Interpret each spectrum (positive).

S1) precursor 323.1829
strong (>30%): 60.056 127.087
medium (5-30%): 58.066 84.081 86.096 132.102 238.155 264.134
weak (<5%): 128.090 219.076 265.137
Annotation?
Main product ions: 264.134 C13H18N3O3+, 127.087 C6H11N2O+, 86.096 C5H12N+. Best ion formula, uncertain: C14H23N6O3+. Estimated probability 0.58. RT = 28 s

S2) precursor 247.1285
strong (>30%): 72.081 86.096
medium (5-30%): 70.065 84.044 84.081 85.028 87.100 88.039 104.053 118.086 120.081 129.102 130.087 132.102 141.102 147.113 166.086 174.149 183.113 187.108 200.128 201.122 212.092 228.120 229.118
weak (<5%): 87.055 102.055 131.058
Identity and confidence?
Peaks explained: 86.096 C5H12N+, 72.081 C4H10N+. [M+H]+ of C10H18N2O5; a weak lead is H-glu-val-oh, CC(C)C(NC(=O)C(N)CCC(=O)O)C(=O)O or something close to it. Likely class: Carboxylic acids and derivatives. Estimated probability 0.52. RT = 29 s.
Ranked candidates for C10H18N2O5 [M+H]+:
- H-glu-val-oh, CC(C)C(NC(=O)C(N)CCC(=O)O)C(=O)O: 42%
- gamma-glutamylvaline, CC(C)C(NC(=O)CCC(N)C(=O)O)C(=O)O: 11%
- not listed: 47%

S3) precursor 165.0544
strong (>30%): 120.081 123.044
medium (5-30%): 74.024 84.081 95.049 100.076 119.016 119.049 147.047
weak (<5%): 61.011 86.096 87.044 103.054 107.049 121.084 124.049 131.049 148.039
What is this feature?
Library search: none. No formula scored well. Losses from the precursor: C2H2O to 123.044, CH2O2 to 119.049. RT = 29 s

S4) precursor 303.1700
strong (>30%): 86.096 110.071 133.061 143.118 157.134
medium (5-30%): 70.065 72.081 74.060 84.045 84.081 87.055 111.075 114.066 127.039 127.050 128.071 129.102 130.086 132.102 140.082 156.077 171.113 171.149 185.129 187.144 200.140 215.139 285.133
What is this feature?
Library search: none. Ranked ion formulas (unconfirmed): C17H23N2O3+, score 0.53. Top candidate: [M+H]+ of C17H22N2O3. Under C17H23N2O3+: fragment formulas: 157.134 C8H17N2O+, 143.118 C7H15N2O+, 133.061 C4H9N2O3+, 86.096 C5H12N+. RT = 30 s

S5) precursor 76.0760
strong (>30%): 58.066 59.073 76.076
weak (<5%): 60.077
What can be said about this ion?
Likely Trimethylamine N-oxide, C[N+](C)(C)[O-] (C3H9NO, [M+H]+). Likely class: Organonitrogen compounds. Estimated probability 0.79. RT = 32 s.
Ranked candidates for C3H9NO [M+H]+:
- Trimethylamine N-oxide, C[N+](C)(C)[O-]: 79%
- not listed: 21%

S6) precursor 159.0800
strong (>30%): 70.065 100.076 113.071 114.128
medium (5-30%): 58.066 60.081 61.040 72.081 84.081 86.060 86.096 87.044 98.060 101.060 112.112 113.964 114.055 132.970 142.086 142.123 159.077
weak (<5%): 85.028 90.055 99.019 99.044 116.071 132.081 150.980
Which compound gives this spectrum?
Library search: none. No formula scored well. Fragments with one fitting formula: 112.112 C7H14N+, 86.096 C5H12N+, 84.081 C5H10N+. RT = 32 s

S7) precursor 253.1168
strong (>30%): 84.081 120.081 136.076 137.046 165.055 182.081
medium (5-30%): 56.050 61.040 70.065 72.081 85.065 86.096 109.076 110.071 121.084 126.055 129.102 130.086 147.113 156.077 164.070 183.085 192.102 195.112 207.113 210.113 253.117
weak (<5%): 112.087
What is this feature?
Peaks explained: 182.081 C9H12NO3+, 165.055 C9H9O3+, 136.076 C8H10NO+, 120.081 C8H10N+, 86.096 C5H12N+, 84.081 C5H10N+. [M+H]+ of C12H16N2O4; a weak lead is H-Phe-Ser-OH, NC(Cc1ccccc1)C(=O)NC(CO)C(=O)O or something close to it. Likely class: Carboxylic acids and derivatives. Estimated probability 0.52. RT = 34 s.
Ranked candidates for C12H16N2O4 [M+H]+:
- H-Phe-Ser-OH, NC(Cc1ccccc1)C(=O)NC(CO)C(=O)O: 40%
- CC(N)C(=O)NC(Cc1ccc(O)cc1)C(=O)O: 7%
- not listed: 53%

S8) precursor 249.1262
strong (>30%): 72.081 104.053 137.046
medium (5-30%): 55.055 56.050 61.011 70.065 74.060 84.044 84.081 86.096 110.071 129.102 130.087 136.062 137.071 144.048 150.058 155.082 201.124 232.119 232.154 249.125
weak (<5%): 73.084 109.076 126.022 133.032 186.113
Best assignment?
Peaks explained: 104.053 C4H10NS+, 72.081 C4H10N+. Likely formula C10H20N2O3S ([M+H]+, ion C10H21N2O3S+). Likely class: Carboxylic acids and derivatives. Estimated probability 0.95. RT = 34 s.
Ranked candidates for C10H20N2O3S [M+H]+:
- CSCCC(NC(=O)C(N)C(C)C)C(=O)O: 30%
- not listed: 70%

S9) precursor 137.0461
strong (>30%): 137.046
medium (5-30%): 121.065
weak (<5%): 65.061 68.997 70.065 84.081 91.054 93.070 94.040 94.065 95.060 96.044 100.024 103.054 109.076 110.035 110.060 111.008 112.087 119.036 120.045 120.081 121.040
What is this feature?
Best ion formula, uncertain: C5H5N4O+. This scan alone may not settle the call. RT = 35 s

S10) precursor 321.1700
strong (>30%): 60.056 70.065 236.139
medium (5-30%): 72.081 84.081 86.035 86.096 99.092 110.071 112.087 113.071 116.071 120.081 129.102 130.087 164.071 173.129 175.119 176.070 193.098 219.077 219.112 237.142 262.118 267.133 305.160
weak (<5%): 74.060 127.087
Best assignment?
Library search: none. No formula scored well. Fragments with one fitting formula: 113.071 C5H9N2O+, 86.096 C5H12N+, 70.065 C4H8N+. Commonly read as 86.096 (leucine or isoleucine immonium), 70.065 (proline immonium), though other structures fit. RT = 36 s

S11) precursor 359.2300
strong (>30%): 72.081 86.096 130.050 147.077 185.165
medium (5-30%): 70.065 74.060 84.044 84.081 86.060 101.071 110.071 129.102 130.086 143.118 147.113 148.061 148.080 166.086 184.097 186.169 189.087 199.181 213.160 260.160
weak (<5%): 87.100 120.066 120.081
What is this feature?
Fragment formulas: 147.077 C5H11N2O3+, 86.096 C5H12N+. Likely formula C16H30N4O5 ([M+H]+, ion C16H31N4O5+). Likely class: Polypeptides. Estimated probability 0.95. RT = 37 s.
Ranked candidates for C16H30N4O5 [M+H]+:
- Val-Leu-Gln, CC(C)CC(NC(=O)C(N)C(C)C)C(=O)NC(CCC(N)=O)C(=O)O: 21%
- Val-Ile-Gln, CCC(C)C(NC(=O)C(N)C(C)C)C(=O)NC(CCC(N)=O)C(=O)O: 12%
- not listed: 67%

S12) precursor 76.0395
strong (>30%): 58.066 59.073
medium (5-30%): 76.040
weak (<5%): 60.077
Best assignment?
Best ion formula, uncertain: C2H6NO2+. Some main peaks are unassigned, so the spectrum may be mixed. RT = 38 s

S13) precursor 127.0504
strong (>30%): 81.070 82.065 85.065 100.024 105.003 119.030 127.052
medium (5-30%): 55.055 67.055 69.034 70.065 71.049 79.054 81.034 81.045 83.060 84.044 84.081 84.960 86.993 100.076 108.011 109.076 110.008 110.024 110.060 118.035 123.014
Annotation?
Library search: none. No formula scored well. Losses from the precursor: NH3 to 110.024, HNCO to 84.044, CO2 to 83.060, CH2O2 to 81.045. Fragments with one fitting formula: 110.024 C5H4NO2+, 83.060 C4H7N2+, 81.045 C4H5N2+. RT = 39 s

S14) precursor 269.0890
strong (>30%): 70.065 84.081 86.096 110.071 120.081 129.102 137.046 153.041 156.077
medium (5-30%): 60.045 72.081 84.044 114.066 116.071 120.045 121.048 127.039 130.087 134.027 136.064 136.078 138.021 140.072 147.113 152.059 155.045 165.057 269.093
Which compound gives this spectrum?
Assigned ions: 137.046 C5H5N4O+, 110.071 C5H8N3+. [M+H]+ of C10H12N4O5; best candidate, uncertain: Allopurinol riboside, OCC1OC(n2ncc3c(O)ncnc32)C(O)C1O. Likely class: Purine nucleosides. Estimated probability 0.69. RT = 39 s.
Ranked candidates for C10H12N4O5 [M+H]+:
- Allopurinol riboside, OCC1OC(n2ncc3c(O)ncnc32)C(O)C1O: 69%
- Inosine, O=c1nc[nH]c2c1ncn2C1OC(CO)C(O)C1O: 20%
- not listed: 11%

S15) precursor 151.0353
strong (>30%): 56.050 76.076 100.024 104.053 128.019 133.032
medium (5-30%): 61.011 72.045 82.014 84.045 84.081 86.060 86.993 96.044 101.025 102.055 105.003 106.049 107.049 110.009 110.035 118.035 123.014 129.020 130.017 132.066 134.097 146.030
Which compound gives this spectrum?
Reads as magnesium adduct ion (MgC5H7N2O2+). This scan alone may not settle the call. Estimated probability 0.77. RT = 40 s

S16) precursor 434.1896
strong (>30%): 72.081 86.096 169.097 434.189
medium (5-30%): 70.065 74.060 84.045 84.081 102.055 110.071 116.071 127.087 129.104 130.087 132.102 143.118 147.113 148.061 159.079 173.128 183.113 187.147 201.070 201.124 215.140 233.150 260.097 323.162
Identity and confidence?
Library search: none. Ranked ion formulas (unconfirmed): C21H28N3O7+, score 0.11. Fragments with one fitting formula: 86.096 C5H12N+, 84.081 C5H10N+, 72.081 C4H10N+. Commonly read as 86.096 (leucine or isoleucine immonium), 84.081 (lysine or pipecolate immonium), though other structures fit. RT = 40 s

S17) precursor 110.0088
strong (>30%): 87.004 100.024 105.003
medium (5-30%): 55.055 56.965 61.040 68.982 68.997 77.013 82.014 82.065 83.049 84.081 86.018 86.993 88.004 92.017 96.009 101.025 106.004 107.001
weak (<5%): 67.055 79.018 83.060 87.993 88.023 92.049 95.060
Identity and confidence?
Reads as magnesium adduct ion (MgC3H4NO2+). This scan alone may not settle the call. Estimated probability 0.80. RT = 42 s

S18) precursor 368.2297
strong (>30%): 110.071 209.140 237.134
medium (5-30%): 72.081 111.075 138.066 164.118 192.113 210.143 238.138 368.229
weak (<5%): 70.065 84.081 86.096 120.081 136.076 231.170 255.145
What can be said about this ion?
Fragments: 237.134 C11H17N4O2+, 209.140 C10H17N4O+, 164.118 C9H14N3+, 138.066 C6H8N3O+, 110.071 C5H8N3+, 72.081 C4H10N+. Likely formula C17H29N5O4 ([M+H]+, ion C17H30N5O4+). Estimated probability 1.00. RT = 42 s.
Ranked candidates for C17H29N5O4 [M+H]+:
- CCC(C)C(NC(=O)C(NC(=O)C(N)Cc1cnc[nH]1)C(C)C)C(=O)O: 17%
- CC(C)CC(NC(=O)C(NC(=O)C(N)Cc1cnc[nH]1)C(C)C)C(=O)O: 6%
- not listed: 77%

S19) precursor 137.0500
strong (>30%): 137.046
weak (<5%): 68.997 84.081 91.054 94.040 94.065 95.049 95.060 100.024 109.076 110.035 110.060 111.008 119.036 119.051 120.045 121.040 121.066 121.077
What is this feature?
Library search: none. No formula scored well. RT = 45 s

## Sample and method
Species: Mus musculus
Mass spectrometer: Q Exactive
Treatment: intermittent hypoxia and hypercapnia
Time: age 10 weeks
Genotype: Ldlr knockout
Method: RPLC positive mode Q Exactive
Medium: high-fat diet
Material: feces
Health: obstructive sleep apnea model
Study: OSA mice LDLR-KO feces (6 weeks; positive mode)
